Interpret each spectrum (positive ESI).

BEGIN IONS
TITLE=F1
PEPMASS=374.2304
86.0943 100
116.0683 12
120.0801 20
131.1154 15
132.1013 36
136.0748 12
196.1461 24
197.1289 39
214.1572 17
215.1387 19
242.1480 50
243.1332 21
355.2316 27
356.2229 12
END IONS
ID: Best ion formula, uncertain: C17H32N3O6+. A better scan would help confirm this. Retention 161 s.

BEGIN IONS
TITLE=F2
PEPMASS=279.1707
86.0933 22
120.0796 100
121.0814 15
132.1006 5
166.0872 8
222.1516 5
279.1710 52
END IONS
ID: C15H23N2O3+; most likely C15H22N2O3 as [M+H]+. No structure assigned. Class: Carboxylic acids and derivatives. A better scan would help confirm this. Retention 162 s.
Assigned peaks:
120.0796 C8H10N+
132.1006 C6H14NO2+
279.1710 C15H23N2O3+ (precursor)

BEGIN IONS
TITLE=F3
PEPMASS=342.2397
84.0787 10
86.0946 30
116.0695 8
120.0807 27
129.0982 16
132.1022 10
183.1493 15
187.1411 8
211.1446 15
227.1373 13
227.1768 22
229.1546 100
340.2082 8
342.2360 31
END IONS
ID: C17H32N3O4+; most likely C17H31N3O4 as [M+H]+. No structure assigned. A better scan would help confirm this. Retention 162 s.
Assigned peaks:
116.0695 C5H10NO2+
120.0807 C8H10N+
132.1022 C6H14NO2+
183.1493 C10H19N2O+
227.1373 C11H19N2O3+
229.1546 C11H21N2O3+
342.2360 C17H32N3O4+ (precursor)

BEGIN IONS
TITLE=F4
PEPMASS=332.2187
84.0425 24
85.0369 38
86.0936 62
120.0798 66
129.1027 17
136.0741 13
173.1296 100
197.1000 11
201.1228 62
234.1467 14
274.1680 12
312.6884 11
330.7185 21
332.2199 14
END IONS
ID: Composition C15H30N3O5+; not identified further. A better scan would help confirm this. Retention 162 s.

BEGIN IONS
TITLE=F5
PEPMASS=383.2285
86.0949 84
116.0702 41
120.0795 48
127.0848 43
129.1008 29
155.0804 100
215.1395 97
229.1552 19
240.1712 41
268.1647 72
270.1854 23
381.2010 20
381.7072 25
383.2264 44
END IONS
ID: Best ion formula, uncertain: C18H31N4O5+. This ion alone may not settle the call. Retention 162 s.
Assigned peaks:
116.0702 C5H10NO2+
120.0795 C8H10N+
129.1008 C6H13N2O+
155.0804 C7H11N2O2+
268.1647 C13H22N3O3+
383.2264 C18H31N4O5+ (precursor)

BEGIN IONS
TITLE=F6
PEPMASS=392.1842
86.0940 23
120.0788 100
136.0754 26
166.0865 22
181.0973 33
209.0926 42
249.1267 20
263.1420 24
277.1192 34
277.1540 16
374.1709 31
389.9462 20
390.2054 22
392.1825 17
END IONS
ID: Best ion formula, uncertain: C19H26N3O6+. A better scan would help confirm this. Retention 162 s.

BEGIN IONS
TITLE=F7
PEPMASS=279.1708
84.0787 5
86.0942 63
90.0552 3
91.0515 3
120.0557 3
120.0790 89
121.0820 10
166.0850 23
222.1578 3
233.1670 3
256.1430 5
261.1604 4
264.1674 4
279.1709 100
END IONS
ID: Composition C15H23N2O3+; not identified further. A better scan would help confirm this. Retention 163 s.

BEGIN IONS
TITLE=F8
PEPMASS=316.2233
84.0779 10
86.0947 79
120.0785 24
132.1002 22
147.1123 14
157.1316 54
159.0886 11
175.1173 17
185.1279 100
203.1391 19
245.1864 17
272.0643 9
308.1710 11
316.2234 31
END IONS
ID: C15H30N3O4+; most likely C15H29N3O4 as [M+H]+. No structure assigned. A better scan would help confirm this. Retention 163 s.
Assigned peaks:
147.1123 C6H15N2O2+
185.1279 C9H17N2O2+
203.1391 C9H19N2O3+
245.1864 C12H25N2O3+
316.2234 C15H30N3O4+ (precursor)
Ranked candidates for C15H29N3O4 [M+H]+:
12% Leu-Ala-Leu, CC(C)CC(N)C(=O)NC(C)C(=O)NC(CC(C)C)C(=O)O
6% Ala-Ile-Ile, CCC(C)C(NC(=O)C(NC(=O)C(C)N)C(C)CC)C(=O)O
5% Ala-Leu-Leu, CC(C)CC(NC(=O)C(CC(C)C)NC(=O)C(C)N)C(=O)O
4% Ile-Ala-Ile, CCC(C)C(N)C(=O)NC(C)C(=O)NC(C(=O)O)C(C)CC
4% Ala-Ile-Leu, CCC(C)C(NC(=O)C(C)N)C(=O)NC(CC(C)C)C(=O)O
69% something else

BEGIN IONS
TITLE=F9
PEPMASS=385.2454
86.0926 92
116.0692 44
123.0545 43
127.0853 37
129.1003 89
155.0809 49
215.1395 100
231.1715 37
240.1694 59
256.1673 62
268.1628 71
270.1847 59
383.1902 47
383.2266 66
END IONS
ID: Best ion formula, uncertain: C18H33N4O5+. A better scan would help confirm this. Retention 163 s.

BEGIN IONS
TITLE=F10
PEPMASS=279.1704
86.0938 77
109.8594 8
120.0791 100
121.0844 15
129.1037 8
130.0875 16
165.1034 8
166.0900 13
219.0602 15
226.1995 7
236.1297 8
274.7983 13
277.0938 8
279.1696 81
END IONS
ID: C15H23N2O3+; most likely C15H22N2O3 as [M+H]+. No structure assigned. Retention 164 s.

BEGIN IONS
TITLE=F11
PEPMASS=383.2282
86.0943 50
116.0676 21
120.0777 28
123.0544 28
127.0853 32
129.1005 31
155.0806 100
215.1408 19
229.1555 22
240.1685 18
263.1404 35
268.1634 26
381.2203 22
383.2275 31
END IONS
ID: Unknown. Retention 164 s.

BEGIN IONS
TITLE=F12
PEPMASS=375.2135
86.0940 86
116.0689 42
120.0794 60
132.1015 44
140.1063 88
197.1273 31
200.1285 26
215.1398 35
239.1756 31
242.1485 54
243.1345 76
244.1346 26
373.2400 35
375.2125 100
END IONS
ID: Best ion formula, uncertain: C17H31N2O7+. A better scan would help confirm this. Retention 165 s.

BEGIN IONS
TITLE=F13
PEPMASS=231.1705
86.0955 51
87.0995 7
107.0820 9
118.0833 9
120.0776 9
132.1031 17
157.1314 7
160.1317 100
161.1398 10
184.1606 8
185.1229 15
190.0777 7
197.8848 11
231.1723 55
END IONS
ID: Small ions: 161.1398 C6H17N4O+, 86.0955 C5H12N+. Retention 165 s.

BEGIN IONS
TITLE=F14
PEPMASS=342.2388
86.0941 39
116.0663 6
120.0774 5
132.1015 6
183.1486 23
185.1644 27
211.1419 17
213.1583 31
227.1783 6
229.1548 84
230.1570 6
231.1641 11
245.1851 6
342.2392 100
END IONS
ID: [M+H]+ of C17H31N3O4; a weak lead is diprotin A, CCC(C)C(N)C(=O)N1CCCC1C(=O)NC(C(=O)O)C(C)CC or something close to it. Class: Carboxylic acids and derivatives. Retention 166 s.
Assigned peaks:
132.1015 C6H14NO2+
183.1486 C10H19N2O+
185.1644 C10H21N2O+
213.1583 C11H21N2O2+
229.1548 C11H21N2O3+
245.1851 C12H25N2O3+
342.2392 C17H32N3O4+ (precursor)
Ranked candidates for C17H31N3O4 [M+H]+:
15% diprotin A, CCC(C)C(N)C(=O)N1CCCC1C(=O)NC(C(=O)O)C(C)CC
85% something else

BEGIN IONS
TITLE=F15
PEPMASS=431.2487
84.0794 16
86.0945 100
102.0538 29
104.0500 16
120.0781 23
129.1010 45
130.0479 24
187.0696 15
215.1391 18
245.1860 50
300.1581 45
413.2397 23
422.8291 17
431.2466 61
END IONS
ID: C19H35N4O7+; most likely C19H34N4O7 as [M+H]+. No structure assigned. A better scan would help confirm this. Retention 167 s.
Assigned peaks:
102.0538 C4H8NO2+
104.0500 C7H6N+
129.1010 C6H13N2O+
215.1391 C10H19N2O3+
245.1860 C12H25N2O3+
300.1581 C18H22NO3+
413.2397 C19H33N4O6+
431.2466 C19H35N4O7+ (precursor)

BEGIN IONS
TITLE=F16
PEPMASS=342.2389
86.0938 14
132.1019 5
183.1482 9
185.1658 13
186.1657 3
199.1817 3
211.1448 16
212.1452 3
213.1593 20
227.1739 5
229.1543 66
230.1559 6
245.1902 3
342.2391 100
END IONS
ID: C17H32N3O4+; most likely C17H31N3O4 as [M+H]+. No structure assigned. A better scan would help confirm this. Retention 167 s.
Assigned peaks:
132.1019 C6H14NO2+
183.1482 C10H19N2O+
213.1593 C11H21N2O2+
227.1739 C12H23N2O2+
229.1543 C11H21N2O3+
342.2391 C17H32N3O4+ (precursor)
Ranked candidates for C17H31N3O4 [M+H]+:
13% diprotin A, CCC(C)C(N)C(=O)N1CCCC1C(=O)NC(C(=O)O)C(C)CC
3% Leu-Pro-Ile, CCC(C)C(NC(=O)C1CCCN1C(=O)C(N)CC(C)C)C(=O)O
84% something else

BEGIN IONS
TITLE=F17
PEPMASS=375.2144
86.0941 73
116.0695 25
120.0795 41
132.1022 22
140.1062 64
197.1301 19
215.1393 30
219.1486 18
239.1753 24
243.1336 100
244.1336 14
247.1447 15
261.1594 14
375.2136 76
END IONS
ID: Best ion formula, uncertain: C17H31N2O7+. A better scan would help confirm this. Retention 167 s.
Assigned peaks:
116.0695 C5H10NO2+
120.0795 C8H10N+
132.1022 C6H14NO2+
140.1062 C8H14NO+
215.1393 C10H19N2O3+
239.1753 C13H23N2O2+
243.1336 C11H19N2O4+
244.1336 C15H18NO2+
261.1594 C15H21N2O2+
375.2136 C17H31N2O7+ (precursor)

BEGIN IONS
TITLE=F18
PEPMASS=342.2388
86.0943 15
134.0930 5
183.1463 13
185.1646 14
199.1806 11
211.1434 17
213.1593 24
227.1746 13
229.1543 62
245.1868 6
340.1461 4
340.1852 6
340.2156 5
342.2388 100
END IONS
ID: [M+H]+ of C17H31N3O4; a weak lead is diprotin A, CCC(C)C(N)C(=O)N1CCCC1C(=O)NC(C(=O)O)C(C)CC or something close to it. Class: Carboxylic acids and derivatives. Retention 168 s.
Assigned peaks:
185.1646 C10H21N2O+
199.1806 C11H23N2O+
211.1434 C11H19N2O2+
213.1593 C11H21N2O2+
227.1746 C12H23N2O2+
229.1543 C11H21N2O3+
342.2388 C17H32N3O4+ (precursor)
Ranked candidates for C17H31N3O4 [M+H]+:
15% diprotin A, CCC(C)C(N)C(=O)N1CCCC1C(=O)NC(C(=O)O)C(C)CC
85% something else

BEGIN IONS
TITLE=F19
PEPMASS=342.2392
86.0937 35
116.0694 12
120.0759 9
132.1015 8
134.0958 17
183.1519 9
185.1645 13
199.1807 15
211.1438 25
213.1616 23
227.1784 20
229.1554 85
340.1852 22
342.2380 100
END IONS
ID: [M+H]+ of C17H31N3O4; a weak lead is diprotin A, CCC(C)C(N)C(=O)N1CCCC1C(=O)NC(C(=O)O)C(C)CC or something close to it. Class: Carboxylic acids and derivatives. Retention 169 s.
Assigned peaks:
116.0694 C5H10NO2+
120.0759 C3H10N3O2+
132.1015 C6H14NO2+
134.0958 C9H12N+
185.1645 C10H21N2O+
199.1807 C11H23N2O+
211.1438 C11H19N2O2+
229.1554 C14H19N3+•
342.2380 C17H32N3O4+ (precursor)
Ranked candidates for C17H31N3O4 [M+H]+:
15% diprotin A, CCC(C)C(N)C(=O)N1CCCC1C(=O)NC(C(=O)O)C(C)CC
85% something else

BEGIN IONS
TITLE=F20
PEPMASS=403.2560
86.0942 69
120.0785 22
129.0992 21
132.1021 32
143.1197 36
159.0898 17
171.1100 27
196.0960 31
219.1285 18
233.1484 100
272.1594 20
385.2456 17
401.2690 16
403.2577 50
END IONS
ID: Best ion formula, uncertain: C18H35N4O6+. A better scan would help confirm this. Retention 170 s.

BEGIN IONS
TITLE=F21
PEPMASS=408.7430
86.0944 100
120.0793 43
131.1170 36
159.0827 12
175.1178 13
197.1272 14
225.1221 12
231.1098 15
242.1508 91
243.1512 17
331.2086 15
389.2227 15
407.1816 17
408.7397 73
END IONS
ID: No annotation. Retention 171 s.

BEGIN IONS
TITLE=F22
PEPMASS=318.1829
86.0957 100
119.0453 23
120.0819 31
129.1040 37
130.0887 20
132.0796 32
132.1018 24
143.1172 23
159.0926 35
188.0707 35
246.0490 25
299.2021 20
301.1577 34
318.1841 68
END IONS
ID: Small ions: 132.1018 C6H14NO2+, 132.0796 C9H10N+, 86.0957 C5H12N+. Retention 171 s.

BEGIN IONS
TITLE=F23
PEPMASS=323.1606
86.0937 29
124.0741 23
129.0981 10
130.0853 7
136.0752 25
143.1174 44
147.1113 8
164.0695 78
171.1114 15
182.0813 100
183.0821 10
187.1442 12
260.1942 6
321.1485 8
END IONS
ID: Best ion formula, uncertain: C16H23N2O5+. Class: Carboxylic acids and derivatives. Retention 171 s.
Assigned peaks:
130.0853 C6H12NO2+
136.0752 C8H10NO+
143.1174 C7H15N2O+
164.0695 C9H10NO2+
171.1114 C8H15N2O2+
182.0813 C9H12NO3+
187.1442 C9H19N2O2+

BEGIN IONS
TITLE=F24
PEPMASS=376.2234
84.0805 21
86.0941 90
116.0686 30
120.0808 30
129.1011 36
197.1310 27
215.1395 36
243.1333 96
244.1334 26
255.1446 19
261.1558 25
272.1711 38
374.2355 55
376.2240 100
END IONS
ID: C20H30N3O4+; most likely C20H29N3O4 as [M+H]+. No structure assigned. Retention 172 s.
Assigned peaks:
84.0805 C5H10N+
120.0808 C8H10N+
129.1011 C6H13N2O+
197.1310 C15H17+
243.1333 C11H19N2O4+
244.1334 C15H18NO2+
255.1446 C13H21NO4+•
376.2240 C20H30N3O4+ (precursor)
Ranked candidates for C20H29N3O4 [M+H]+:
20% Ile-Phe-Pro, CCC(C)C(N)C(=O)NC(Cc1ccccc1)C(=O)N1CCCC1C(=O)O
19% Leu-Phe-Pro, CC(C)CC(N)C(=O)NC(Cc1ccccc1)C(=O)N1CCCC1C(=O)O
5% Phe-Leu-Pro, CC(C)CC(NC(=O)C(N)Cc1ccccc1)C(=O)N1CCCC1C(=O)O
3% Phe-Ile-Pro, CCC(C)C(NC(=O)C(N)Cc1ccccc1)C(=O)N1CCCC1C(=O)O
53% something else

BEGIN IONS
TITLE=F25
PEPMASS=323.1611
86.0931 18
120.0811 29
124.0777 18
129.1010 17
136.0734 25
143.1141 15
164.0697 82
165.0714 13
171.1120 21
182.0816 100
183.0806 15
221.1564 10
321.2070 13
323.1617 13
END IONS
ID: Best ion formula, uncertain: C16H23N2O5+. A better scan would help confirm this. Retention 173 s.
Assigned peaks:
120.0811 C8H10N+
129.1010 C6H13N2O+
164.0697 C9H10NO2+
171.1120 C8H15N2O2+
183.0806 C13H11O+
323.1617 C16H23N2O5+ (precursor)

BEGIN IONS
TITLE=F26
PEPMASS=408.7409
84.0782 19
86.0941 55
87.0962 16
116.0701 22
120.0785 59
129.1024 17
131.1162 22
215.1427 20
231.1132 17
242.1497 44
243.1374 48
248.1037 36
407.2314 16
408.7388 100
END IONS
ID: Small ions: 129.1024 C6H13N2O+, 116.0701 C5H10NO2+. Retention 173 s.

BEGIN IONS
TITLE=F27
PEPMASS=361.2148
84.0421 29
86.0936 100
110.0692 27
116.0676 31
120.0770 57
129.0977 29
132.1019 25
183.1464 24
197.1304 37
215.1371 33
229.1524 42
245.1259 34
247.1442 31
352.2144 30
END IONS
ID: Small ions: 132.1019 C6H14NO2+. Retention 174 s.

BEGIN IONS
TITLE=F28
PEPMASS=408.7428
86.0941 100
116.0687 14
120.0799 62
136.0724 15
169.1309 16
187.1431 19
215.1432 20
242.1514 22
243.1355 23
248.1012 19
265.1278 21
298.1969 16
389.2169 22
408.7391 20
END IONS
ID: Small ions: 120.0799 C8H10N+. Retention 174 s.

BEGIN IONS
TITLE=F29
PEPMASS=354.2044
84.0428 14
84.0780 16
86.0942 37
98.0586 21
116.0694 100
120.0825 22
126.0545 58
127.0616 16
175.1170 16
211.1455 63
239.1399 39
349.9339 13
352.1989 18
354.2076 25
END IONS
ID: Best ion formula, uncertain: C17H28N3O5+. A better scan would help confirm this. Retention 175 s.

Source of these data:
Source: Mus musculus
Mass spectrometer: maXis
Sample metadata: genotype: Iga knockout; method: reverse phase C18, ESI positive, maXis Impact HD; extract: ethanol-water (9:1); treatment: high-fat diet; strain: C57Bl/6; time: 11 months; material: feces; antibiotics: none; health: NASH, HCC, no IgA
Data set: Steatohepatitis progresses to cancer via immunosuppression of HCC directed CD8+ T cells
